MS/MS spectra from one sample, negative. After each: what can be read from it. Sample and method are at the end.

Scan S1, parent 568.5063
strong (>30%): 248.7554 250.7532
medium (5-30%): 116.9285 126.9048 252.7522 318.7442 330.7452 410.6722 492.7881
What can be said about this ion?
Reads as inorganic or metal-containing ion. Elutes at 6.1 min.

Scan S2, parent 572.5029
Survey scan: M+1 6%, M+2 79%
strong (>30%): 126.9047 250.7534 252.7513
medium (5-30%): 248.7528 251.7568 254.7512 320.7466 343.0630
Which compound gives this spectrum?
Reads as inorganic or metal-containing ion. Elutes at 6.1 min.

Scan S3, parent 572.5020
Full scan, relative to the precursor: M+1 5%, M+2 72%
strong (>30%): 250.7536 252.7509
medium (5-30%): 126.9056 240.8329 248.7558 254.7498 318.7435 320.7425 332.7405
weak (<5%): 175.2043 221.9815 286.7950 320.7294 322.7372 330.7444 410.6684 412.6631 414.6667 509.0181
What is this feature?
Reads as inorganic or metal-containing ion. Elutes at 6.2 min.

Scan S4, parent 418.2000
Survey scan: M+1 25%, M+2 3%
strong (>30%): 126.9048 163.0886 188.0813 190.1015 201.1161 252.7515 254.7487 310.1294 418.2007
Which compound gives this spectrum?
Ion formula C22H24N7O2-; adduct and structure open. A better scan would help confirm this. Elutes at 5.4 min.

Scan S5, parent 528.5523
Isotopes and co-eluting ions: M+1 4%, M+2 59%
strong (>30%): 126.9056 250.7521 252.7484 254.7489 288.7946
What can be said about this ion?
Reads as inorganic or metal-containing ion. A better scan would help confirm this. Elutes at 6.1 min.

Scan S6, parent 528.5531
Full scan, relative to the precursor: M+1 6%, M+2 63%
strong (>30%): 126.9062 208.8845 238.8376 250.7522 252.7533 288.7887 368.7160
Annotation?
Reads as inorganic or metal-containing ion. Elutes at 6.1 min.

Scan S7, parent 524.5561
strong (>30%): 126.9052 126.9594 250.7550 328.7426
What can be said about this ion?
Reads as inorganic or metal-containing ion. Elutes at 6.1 min.

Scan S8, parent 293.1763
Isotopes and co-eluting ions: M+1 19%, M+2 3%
strong (>30%): 220.1471 [C14H20O2-•] 221.1542 [C14H21O2- (C3H4O2 lost)] 236.1053 [C13H16O4-•]
medium (5-30%): 192.1173 222.1584 237.1090
weak (<5%): 193.1196
Annotation?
[M-H]- of C17H26O4; a weak lead is CC(C)(C)C1=CC(O)(CCC(=O)O)C=C(C(C)(C)C)C1=O or something close to it. Elutes at 5.5 min.
Possible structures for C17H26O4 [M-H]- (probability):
  CC(C)(C)C1=CC(O)(CCC(=O)O)C=C(C(C)(C)C)C1=O 0.44
  2-(3,5-ditert-butyl-4-hydroxyphenoxy)propanoic acid, CC(Oc1cc(C(C)(C)C)c(O)c(C(C)(C)C)c1)C(=O)O 0.10
  something else 0.46

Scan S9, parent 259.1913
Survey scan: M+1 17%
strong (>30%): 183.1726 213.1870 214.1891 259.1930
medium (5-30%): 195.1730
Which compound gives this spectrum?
Ion formula C14H27O4-; adduct and structure open. Elutes at 6.1 min.

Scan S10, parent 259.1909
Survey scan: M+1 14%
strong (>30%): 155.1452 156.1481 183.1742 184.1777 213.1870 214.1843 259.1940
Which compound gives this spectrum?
Ion formula C14H27O4-; adduct and structure open. A better scan would help confirm this. Elutes at 6.2 min.

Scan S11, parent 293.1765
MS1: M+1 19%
strong (>30%): 220.1470 [C14H20O2-•] 221.1539 [C14H21O2- (C3H4O2 lost)] 236.1061 [C13H16O4-•]
medium (5-30%): 222.1576 237.1090
weak (<5%): 188.9399 193.1227 206.9514 218.0948
What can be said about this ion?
[M-H]- of C17H26O4; a weak lead is CC(C)(C)C1=CC(O)(CCC(=O)O)C=C(C(C)(C)C)C1=O or something close to it. Elutes at 5.5 min.
Possible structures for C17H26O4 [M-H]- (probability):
  CC(C)(C)C1=CC(O)(CCC(=O)O)C=C(C(C)(C)C)C1=O 0.43
  2-(3,5-ditert-butyl-4-hydroxyphenoxy)propanoic acid, CC(Oc1cc(C(C)(C)C)c(O)c(C(C)(C)C)c1)C(=O)O 0.10
  something else 0.47

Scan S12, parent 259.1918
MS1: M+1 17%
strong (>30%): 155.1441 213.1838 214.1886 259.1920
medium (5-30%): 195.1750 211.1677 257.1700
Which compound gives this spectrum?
Ion formula C14H27O4-; adduct and structure open. A better scan would help confirm this. Elutes at 6.1 min.

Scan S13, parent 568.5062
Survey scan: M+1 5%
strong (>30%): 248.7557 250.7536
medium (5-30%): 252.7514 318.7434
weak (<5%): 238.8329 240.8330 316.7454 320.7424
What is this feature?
Reads as inorganic or metal-containing ion. Elutes at 6.2 min.

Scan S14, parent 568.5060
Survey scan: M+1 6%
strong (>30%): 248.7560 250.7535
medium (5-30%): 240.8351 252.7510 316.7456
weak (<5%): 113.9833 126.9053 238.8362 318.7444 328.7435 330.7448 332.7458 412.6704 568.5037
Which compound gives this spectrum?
Reads as inorganic or metal-containing ion. Elutes at 6.2 min.

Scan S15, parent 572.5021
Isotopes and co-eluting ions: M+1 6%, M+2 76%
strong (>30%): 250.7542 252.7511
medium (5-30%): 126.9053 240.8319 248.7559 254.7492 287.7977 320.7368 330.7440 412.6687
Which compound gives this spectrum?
Reads as inorganic or metal-containing ion. Elutes at 6.1 min.

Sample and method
Species: Asparagopsis taxiformis
Instrument: Bruker timsTOF
Study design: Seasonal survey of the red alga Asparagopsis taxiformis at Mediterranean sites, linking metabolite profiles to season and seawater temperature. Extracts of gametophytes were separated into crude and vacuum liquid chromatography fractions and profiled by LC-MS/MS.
Time: Winter
Material: gametophyte thalli
Sampling year: 2021
Extract: crude extract
Sample: temp: 20
Title: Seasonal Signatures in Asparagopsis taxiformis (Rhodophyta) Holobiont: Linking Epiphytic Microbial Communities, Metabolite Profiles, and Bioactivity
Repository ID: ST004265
